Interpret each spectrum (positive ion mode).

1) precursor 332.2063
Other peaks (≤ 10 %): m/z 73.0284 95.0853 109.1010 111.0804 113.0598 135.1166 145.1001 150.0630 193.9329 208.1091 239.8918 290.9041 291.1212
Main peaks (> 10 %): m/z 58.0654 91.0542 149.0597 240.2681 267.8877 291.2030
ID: Tentative composition C16H30NO6+. This spectrum alone may not be enough to confirm it. Retention 591 s.

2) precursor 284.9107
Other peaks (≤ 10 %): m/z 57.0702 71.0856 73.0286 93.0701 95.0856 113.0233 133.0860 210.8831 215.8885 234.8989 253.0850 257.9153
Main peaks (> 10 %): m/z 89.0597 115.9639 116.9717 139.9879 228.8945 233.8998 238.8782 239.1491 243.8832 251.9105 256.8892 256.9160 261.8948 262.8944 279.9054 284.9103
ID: Likely inorganic or metal-containing ion. Retention 573 s.

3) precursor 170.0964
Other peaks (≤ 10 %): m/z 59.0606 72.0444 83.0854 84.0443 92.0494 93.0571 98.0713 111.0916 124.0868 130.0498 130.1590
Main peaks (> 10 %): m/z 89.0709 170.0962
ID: Mass differences fit C6H6 to 92.0494. Composition C12H12N+; not identified further. Retention 585 s.

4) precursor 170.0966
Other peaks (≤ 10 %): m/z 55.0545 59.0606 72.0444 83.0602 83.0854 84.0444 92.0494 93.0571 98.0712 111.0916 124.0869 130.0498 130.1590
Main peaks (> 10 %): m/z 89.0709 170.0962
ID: Mass differences fit C6H6 to 92.0494. Tentative composition C12H12N+. Retention 595 s.

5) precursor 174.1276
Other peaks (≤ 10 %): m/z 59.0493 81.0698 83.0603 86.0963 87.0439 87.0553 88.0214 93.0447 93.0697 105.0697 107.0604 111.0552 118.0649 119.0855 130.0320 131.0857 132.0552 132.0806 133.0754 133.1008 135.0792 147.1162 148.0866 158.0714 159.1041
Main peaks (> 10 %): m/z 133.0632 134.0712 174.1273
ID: Mass differences fit HCN to 147.1162, C3H6 to 132.0806. Tentative composition C12H16N+. Retention 580 s.

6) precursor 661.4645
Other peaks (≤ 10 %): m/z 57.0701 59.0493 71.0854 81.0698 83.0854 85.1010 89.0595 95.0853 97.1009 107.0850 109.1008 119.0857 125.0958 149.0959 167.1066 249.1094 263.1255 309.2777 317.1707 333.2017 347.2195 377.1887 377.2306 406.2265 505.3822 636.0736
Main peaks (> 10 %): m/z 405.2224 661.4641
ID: Likely formula C37H66O8 ([M+Na]+, ion C37H66NaO8+). This ion alone may not settle the call. Retention 582 s.

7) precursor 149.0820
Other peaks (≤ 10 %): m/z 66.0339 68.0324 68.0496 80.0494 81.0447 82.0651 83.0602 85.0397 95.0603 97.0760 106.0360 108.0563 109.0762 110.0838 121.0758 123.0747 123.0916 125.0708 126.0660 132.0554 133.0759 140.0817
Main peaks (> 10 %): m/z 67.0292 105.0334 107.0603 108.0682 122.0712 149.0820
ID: Mass differences fit HCN to 122.0712. Likely formula C7H8N4 ([M+H]+, ion C7H9N4+). Retention 600 s.
Structure candidates for C7H8N4 [M+H]+, most likely first: (4,6-Dimethylpyrimidin-2-yl)cyanamide, Cc1cc(C)nc(NC#N)n1 0.09 | (2,6-dimethylpyrimidin-4-yl)cyanamide, Cc1cc(NC#N)nc(C)n1 0.09 | 5,7-dimethyl-[1,2,4]triazolo[1,5-a]pyrimidine, Cc1cc(C)n2ncnc2n1 0.06 | none of these 0.76

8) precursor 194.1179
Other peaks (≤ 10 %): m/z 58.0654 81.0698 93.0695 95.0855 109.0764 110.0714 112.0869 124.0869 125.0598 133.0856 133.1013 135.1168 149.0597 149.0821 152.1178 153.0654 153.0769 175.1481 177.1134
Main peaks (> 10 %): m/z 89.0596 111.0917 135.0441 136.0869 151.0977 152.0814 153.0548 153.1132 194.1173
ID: Mass differences fit C2H7N to 149.0597, C3H9N to 135.0441. Assigned ions: 135.1168 C10H15+, 135.0441 C8H7O2+, 58.0654 C3H8N+. Tentative composition C11H16NO2+. Retention 581 s.

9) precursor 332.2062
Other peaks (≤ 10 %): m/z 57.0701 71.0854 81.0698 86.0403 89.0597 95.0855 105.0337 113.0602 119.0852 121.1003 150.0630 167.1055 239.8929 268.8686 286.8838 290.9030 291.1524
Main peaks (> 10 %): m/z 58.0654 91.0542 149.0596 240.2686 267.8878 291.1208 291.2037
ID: Tentative composition C16H30NO6+. This spectrum alone may not be enough to confirm it. Retention 579 s.

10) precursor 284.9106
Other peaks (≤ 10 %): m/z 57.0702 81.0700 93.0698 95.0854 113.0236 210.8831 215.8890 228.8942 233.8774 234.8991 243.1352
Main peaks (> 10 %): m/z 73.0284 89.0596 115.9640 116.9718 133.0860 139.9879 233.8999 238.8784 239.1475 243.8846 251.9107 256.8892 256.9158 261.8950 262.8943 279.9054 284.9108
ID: Likely inorganic or metal-containing ion. Retention 586 s.

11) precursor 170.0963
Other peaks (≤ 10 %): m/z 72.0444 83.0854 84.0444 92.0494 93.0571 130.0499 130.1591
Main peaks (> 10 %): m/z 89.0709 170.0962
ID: Mass differences fit C6H6 to 92.0494. Composition C12H12N+; not identified further. Retention 574 s.

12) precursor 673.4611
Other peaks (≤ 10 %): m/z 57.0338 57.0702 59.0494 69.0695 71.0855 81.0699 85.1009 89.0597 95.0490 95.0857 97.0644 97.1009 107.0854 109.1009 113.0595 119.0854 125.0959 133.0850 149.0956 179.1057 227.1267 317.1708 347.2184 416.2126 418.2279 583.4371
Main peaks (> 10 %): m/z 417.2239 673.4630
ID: Low-mass fragments fit 95.0857 C7H11+, 89.0597 C4H9O2+, 59.0494 C3H7O+. Retention 583 s.

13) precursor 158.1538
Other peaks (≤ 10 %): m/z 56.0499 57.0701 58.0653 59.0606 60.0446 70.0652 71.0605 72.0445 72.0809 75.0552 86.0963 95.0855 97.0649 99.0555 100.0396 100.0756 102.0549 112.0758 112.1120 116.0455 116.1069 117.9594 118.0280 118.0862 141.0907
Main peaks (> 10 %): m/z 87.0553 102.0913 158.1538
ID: Mass differences fit C3H6 to 116.1069, C2H6O to 112.1120, C4H8 to 102.0913. Composition C9H20NO+; not identified further. Possibly formed in the source. Retention 585 s.

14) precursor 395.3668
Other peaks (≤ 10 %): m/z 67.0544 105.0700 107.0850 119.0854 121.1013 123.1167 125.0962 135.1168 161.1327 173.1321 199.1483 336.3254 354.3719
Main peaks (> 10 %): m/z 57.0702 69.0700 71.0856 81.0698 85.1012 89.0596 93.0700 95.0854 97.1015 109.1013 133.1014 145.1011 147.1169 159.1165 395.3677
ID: Fragment formulas: 145.1011 C11H13+, 95.0854 C7H11+, 81.0698 C6H9+. Likely formula C29H50O2 ([M+H-2H2O]+, ion C29H47+). Retention 579 s.

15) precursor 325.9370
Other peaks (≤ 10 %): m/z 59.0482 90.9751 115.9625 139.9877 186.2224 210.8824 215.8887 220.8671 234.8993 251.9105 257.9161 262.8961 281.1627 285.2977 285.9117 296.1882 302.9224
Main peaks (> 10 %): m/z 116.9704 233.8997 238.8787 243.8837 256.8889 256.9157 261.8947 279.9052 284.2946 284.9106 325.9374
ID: Likely inorganic or metal-containing ion. Retention 580 s.

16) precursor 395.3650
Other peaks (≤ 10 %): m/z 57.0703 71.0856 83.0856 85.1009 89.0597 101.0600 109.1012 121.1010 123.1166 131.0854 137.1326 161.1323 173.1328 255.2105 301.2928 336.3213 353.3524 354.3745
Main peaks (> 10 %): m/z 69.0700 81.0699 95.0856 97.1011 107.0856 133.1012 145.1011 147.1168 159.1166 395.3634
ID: Low-mass fragments fit 145.1011 C11H13+, 95.0856 C7H11+, 81.0699 C6H9+. Retention 594 s.

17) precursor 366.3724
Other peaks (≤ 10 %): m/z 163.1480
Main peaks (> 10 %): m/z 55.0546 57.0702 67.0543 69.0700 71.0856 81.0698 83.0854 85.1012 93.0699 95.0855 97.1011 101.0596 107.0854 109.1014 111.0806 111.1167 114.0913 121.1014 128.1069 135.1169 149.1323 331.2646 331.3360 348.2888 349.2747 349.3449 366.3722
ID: Mass differences fit NH3 to 349.3449, H2O + NH3 to 331.3360. Likely formula C24H47NO ([M+H]+, ion C24H48NO+). Retention 598 s.

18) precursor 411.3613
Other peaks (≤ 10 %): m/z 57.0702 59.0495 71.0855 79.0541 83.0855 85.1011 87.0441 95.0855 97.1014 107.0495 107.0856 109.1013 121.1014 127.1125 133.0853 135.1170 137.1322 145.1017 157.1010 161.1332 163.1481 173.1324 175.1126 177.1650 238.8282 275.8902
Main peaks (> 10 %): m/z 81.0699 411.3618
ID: Fragments: 95.0855 C7H11+, 81.0699 C6H9+. Likely formula C29H46O ([M+H]+, ion C29H47O+). Retention 594 s.
Structure candidates for C29H46O [M+H]+, most likely first: Stigmasta-3,5-dien-7-one, CCC(CCC(C)C1CCC2C3C(=O)C=C4C=CCCC4(C)C3CCC12C)C(C)C 0.53 | Stigmasta-4,6-dien-3-one, CCC(CCC(C)C1CCC2C3C=CC4=CC(=O)CCC4(C)C3CCC12C)C(C)C 0.06 | CCC(CCC(C)C1CCC2C3CC(=O)C4=CC=CCC4(C)C3CCC12C)C(C)C 0.05 | none of these 0.36

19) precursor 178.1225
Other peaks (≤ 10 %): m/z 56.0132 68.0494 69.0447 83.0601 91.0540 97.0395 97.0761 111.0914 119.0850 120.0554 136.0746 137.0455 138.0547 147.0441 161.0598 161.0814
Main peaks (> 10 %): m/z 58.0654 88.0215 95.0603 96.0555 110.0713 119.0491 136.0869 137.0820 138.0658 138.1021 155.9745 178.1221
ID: Mass differences fit C3H9N to 119.0491. Main product ions: 119.0491 C8H7O+, 91.0540 C7H7+, 58.0654 C3H8N+. Tentative composition C11H16NO+. Retention 575 s.

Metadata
Source given for the study: built environment
Acquired on: Q Exactive
Study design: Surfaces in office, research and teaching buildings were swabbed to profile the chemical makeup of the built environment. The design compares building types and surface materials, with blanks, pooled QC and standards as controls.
Extract: 50% ethanol
Method: C18 positive ESI Q Exactive Plus
Data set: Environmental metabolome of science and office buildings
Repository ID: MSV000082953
